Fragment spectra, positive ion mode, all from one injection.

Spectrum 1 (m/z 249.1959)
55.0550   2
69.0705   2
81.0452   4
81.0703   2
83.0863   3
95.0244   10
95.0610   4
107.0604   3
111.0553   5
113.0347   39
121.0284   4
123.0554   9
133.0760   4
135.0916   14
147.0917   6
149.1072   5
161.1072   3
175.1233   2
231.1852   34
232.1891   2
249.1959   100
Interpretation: Ion formula probably C15H25N2O+. Retention time: 7.9 min.
Peak assignments: m/z 249.1959 C15H25N2O+ (precursor); m/z 231.1852 C15H23N2+ (H2O lost); m/z 175.1233 C11H15N2+ (C4H10O lost); m/z 161.1072 C10H13N2+ (C5H12O lost); m/z 149.1072 C9H13N2+ (C6H12O lost); m/z 147.0917 C9H11N2+ (C6H14O lost); m/z 135.0916 C8H11N2+ (C7H14O lost); m/z 133.0760 C8H9N2+ (C7H16O lost); m/z 123.0554 C6H7N2O+ (C9H18 lost); m/z 111.0553 C5H7N2O+ (C10H18 lost); m/z 107.0604 C6H7N2+ (C9H18O lost); m/z 95.0610 C5H7N2+ (C10H18O lost); m/z 95.0244 C4H3N2O+ (C11H22 lost); m/z 83.0863 C6H11+ (C9H14N2O lost); m/z 81.0703 C6H9+ (C9H16N2O lost); m/z 81.0452 C4H5N2+ (C11H20O lost); m/z 69.0705 C5H9+ (C10H16N2O lost)

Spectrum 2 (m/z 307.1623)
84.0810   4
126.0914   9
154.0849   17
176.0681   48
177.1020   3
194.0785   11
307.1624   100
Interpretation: Ion formula probably C14H24N2NaO4+. Retention time: 7.9 min.
Peak assignments: m/z 307.1624 C14H24N2NaO4+ (precursor); m/z 194.0785 C8H13NNaO3+ (C6H11NO lost); m/z 177.1020 C10H13N2O+ (C4H11NaO3 lost); m/z 176.0681 C8H11NNaO2+ (C6H13NO2 lost); m/z 126.0914 C7H12NO+ (C7H12NNaO3 lost); m/z 84.0810 C5H10N+

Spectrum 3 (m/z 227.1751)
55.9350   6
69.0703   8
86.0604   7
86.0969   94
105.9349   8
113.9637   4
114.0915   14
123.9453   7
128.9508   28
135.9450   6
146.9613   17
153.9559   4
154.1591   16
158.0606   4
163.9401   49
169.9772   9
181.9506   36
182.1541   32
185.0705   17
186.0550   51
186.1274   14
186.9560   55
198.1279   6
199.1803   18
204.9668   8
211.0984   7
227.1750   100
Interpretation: C12H23N2O2+; most likely C12H22N2O2 as [M+H]+. No structure assigned. Retention time: 7.9 min.

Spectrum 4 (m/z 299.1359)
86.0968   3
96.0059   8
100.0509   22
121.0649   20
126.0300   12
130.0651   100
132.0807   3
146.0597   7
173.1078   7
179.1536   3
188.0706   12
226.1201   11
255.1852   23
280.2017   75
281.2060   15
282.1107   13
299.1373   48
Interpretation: C15H20N2NaO3+; most likely C15H20N2O3 as [M+Na]+. No structure assigned. Another ion of the same compound would help confirm this. Retention time: 7.9 min.
Peak assignments: m/z 299.1373 C15H20N2NaO3+ (precursor); m/z 282.1107 C15H17NNaO3+ (NH3 lost); m/z 226.1201 C13H17NNaO+ (C2H3NO2 lost); m/z 188.0706 C11H10NO2+ (C4H10NNaO lost); m/z 173.1078 C11H13N2+ (C4H7NaO3 lost); m/z 146.0597 C9H8NO+ (C6H12NNaO2 lost); m/z 130.0651 C9H8N+ (C6H12NNaO3 lost); m/z 121.0649 C8H9O+ (C7H11N2NaO2 lost); m/z 96.0059 C2H3NNaO2+

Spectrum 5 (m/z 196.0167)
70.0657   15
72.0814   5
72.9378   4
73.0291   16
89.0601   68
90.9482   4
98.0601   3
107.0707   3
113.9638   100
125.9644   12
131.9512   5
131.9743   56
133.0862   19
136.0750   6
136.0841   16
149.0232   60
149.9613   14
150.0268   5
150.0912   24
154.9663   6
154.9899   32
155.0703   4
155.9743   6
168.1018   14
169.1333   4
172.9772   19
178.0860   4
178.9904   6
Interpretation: Probably not a sample metabolite as such: iron adduct ion, FeC6H10N3O+. Retention time: 7.9 min.

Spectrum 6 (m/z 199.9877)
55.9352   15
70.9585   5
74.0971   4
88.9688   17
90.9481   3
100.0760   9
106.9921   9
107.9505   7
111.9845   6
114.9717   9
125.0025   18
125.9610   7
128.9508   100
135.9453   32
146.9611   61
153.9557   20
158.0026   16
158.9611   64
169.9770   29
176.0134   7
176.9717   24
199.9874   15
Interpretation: Likely inorganic or metal-containing ion. Retention time: 7.9 min.

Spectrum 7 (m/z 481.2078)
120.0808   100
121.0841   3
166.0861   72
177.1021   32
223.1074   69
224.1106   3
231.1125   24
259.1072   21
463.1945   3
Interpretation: Fragments with one fitting formula: 120.0808 C8H10N+. Often a marker: 120.0808 (phenylalanine immonium); isomers are possible. Candidate ion formulas, none certain: C25H29N4O6+ (95% of fragment height). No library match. Retention time: 7.9 min.

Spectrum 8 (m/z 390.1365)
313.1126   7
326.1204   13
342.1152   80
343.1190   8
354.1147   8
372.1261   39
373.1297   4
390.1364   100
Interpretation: Precursor loses H2O to 372.1261, CH2O2 + H2O to 326.1204. No confident formula. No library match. Retention time: 7.9 min.

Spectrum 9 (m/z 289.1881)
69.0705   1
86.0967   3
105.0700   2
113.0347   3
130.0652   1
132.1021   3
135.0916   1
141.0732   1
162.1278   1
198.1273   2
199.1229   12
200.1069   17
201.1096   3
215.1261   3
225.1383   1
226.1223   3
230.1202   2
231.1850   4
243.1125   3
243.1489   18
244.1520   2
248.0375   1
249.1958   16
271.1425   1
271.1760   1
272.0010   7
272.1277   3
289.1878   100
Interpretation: The ion is C15H26N2NaO2+. Another ion of the same compound would help confirm this. Retention time: 7.9 min.

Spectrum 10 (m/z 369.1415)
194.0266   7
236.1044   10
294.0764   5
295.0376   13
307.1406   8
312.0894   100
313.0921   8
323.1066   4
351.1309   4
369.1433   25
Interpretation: The ion is C18H22N2NaO5+. Another ion of the same compound would help confirm this. Retention time: 7.9 min.

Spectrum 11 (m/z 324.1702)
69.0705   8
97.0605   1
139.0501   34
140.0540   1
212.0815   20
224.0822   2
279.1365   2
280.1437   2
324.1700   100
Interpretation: Candidate ion formulas, none certain: C19H22N3O2+ (80% of fragment height). Top candidate: [M+H]+ of C19H21N3O2. If C19H22N3O2+: fragments: 280.1437 C17H18N3O+, 224.0822 C13H10N3O+, 212.0815 C12H10N3O+, 139.0501 C6H7N2O2+, 69.0705 C5H9+. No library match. Retention time: 7.9 min.

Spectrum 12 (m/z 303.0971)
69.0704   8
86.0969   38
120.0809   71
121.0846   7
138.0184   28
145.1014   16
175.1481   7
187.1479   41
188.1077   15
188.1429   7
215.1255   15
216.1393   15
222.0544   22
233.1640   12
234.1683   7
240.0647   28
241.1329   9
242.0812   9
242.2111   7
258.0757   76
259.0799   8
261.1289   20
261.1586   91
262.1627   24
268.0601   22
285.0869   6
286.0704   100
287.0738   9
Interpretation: Ion formula probably C15H15N2O5+. Retention time: 7.9 min.
Peak assignments: m/z 286.0704 C15H12NO5+ (NH3 lost); m/z 285.0869 C15H13N2O4+ (H2O lost); m/z 268.0601 C15H10NO4+ (H2O + NH3 lost); m/z 258.0757 C14H12NO4+ (CH3NO lost); m/z 242.0812 C14H12NO3+ (CH3NO2 lost); m/z 240.0647 C14H10NO3+ (CH5NO2 lost); m/z 222.0544 C14H8NO2+ (CH7NO3 lost); m/z 188.1077 C12H14NO+ (C3HNO4 lost); m/z 145.1014 C11H13+ (C4H2N2O5 lost); m/z 138.0184 C6H4NO3+ (C9H11NO2 lost); m/z 120.0809 C8H10N+ (C7H5NO5 lost); m/z 69.0704 C5H9+

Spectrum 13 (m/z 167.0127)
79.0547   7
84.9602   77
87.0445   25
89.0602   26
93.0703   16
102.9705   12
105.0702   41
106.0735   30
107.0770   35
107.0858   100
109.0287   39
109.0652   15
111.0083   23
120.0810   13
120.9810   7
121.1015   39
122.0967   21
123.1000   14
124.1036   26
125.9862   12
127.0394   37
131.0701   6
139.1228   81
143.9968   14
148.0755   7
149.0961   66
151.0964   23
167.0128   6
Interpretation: Fragments with one fitting formula: 87.0445 C4H7O2+. No confident formula. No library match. Retention time: 7.9 min.

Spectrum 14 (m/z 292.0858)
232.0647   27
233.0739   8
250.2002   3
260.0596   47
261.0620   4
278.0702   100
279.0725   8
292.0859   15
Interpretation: Precursor loses CH4O to 260.0596, C2H4O2 to 232.0647. No confident formula. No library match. Retention time: 7.9 min.

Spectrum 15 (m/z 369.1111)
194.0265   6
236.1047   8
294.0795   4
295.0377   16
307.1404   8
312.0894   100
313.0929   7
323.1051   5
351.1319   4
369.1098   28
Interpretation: Candidate ion formulas, none certain: C16H21N2O6S+ (73% of fragment height). Top candidate: [M+H]+ of C16H20N2O6S. If C16H21N2O6S+: main product ions: 323.1051 C15H19N2O4S+, 312.0894 C14H18NO5S+, 295.0377 C12H11N2O5S+, 294.0795 C14H16NO4S+, 194.0265 C9H8NO2S+. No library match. Retention time: 7.9 min.

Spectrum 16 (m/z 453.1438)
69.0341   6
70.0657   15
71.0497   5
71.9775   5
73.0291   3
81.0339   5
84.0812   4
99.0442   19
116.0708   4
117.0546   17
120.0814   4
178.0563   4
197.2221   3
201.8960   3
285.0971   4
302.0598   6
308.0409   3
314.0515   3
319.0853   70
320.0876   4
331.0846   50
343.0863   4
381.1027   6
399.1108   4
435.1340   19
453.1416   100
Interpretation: Precursor loses H2O to 435.1340. Fragments with one fitting formula: 120.0814 C8H10N+, 117.0546 C5H9O3+, 116.0708 C5H10NO2+, 99.0442 C5H7O2+, 84.0812 C5H10N+, 81.0339 C5H5O+, 71.0497 C4H7O+, 70.0657 C4H8N+, 69.0341 C4H5O+. Often a marker: 70.0657 (proline immonium); isomers are possible. Candidate ion formulas, none certain: C19H25N4O7S+ (100% of fragment height). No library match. Retention time: 7.9 min.

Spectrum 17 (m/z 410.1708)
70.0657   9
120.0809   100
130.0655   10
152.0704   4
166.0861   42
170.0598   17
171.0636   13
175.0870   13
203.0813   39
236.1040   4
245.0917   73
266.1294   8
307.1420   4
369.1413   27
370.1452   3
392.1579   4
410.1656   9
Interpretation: C22H24N3O5+; most likely C22H23N3O5 as [M+H]+. No structure assigned. Class: Carboxylic acids and derivatives. Retention time: 7.9 min.
Peak assignments: m/z 266.1294 C16H16N3O+ (C6H8O4 lost); m/z 245.0917 C13H13N2O3+ (C9H11NO2 lost); m/z 203.0813 C11H11N2O2+; m/z 175.0870 C10H11N2O+; m/z 171.0636 C6H9N3O3+•; m/z 170.0598 C11H8NO+; m/z 166.0861 C9H12NO2+; m/z 130.0655 C9H8N+; m/z 120.0809 C8H10N+; m/z 70.0657 C4H8N+
Candidates for C22H23N3O5 [M+H]+, with the chance of each: O=C(CC1NC(=O)C(Cc2ccccc2)NC1=O)NC(Cc1ccccc1)C(=O)O (in silico): 17%; other: 83%

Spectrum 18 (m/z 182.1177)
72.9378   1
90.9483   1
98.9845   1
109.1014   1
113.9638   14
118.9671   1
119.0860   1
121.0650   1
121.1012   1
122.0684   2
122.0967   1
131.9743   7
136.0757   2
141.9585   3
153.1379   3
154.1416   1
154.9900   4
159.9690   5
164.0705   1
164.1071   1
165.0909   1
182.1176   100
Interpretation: Ion formula probably C10H16NO2+. This spectrum alone may not be enough to confirm it. Retention time: 8.0 min.

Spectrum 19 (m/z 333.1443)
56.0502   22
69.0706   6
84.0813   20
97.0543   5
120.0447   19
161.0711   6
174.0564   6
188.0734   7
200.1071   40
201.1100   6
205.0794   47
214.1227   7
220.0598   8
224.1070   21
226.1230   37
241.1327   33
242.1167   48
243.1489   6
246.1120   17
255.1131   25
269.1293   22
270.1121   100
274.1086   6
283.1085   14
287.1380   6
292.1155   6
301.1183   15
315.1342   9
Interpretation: Ion formula probably C17H21N2O5+. Retention time: 8.0 min.
Peak assignments: m/z 315.1342 C17H19N2O4+ (H2O lost); m/z 301.1183 C16H17N2O4+ (CH4O lost); m/z 287.1380 C16H19N2O3+ (CH2O2 lost); m/z 283.1085 C16H15N2O3+ (CH6O2 lost); m/z 274.1086 C15H16NO4+ (C2H5NO lost); m/z 270.1121 C16H16NO3+ (CH5NO2 lost); m/z 269.1293 C16H17N2O2+ (CH2O2 + H2O lost); m/z 255.1131 C15H15N2O2+ (C2H6O3 lost); m/z 246.1120 C14H16NO3+ (C3H5NO2 lost); m/z 243.1489 C15H19N2O+ (C2H2O4 lost); m/z 242.1167 C15H16NO2+ (C2H5NO3 lost); m/z 241.1327 C15H17N2O+ (C2H4O4 lost); m/z 226.1230 C15H16NO+ (C2H5NO4 lost); m/z 224.1070 C15H14NO+ (C2H7NO4 lost); m/z 220.0598 C11H10NO4+ (C6H11NO lost); m/z 214.1227 C14H16NO+ (C3H5NO4 lost); m/z 200.1071 C13H14NO+ (C4H7NO4 lost); m/z 161.0711 C9H9N2O+ (C8H12O4 lost); m/z 120.0447 C7H6NO+; m/z 84.0813 C5H10N+; m/z 69.0706 C5H9+; m/z 56.0502 C3H6N+

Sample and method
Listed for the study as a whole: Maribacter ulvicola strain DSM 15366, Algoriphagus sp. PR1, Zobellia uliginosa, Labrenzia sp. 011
Study design: Marine bacteria were cultured in marine broth and extracted by solid-phase extraction with stepwise methanol elution (20, 50, 100%). The data are for metabolite profiling of the extracts, with no defined comparison.
Run details: extract: SPE with methanol steps (20, 50, 100%); medium: marine broth
Project: SPE extracts of four marine bacteria cultured in marine broth
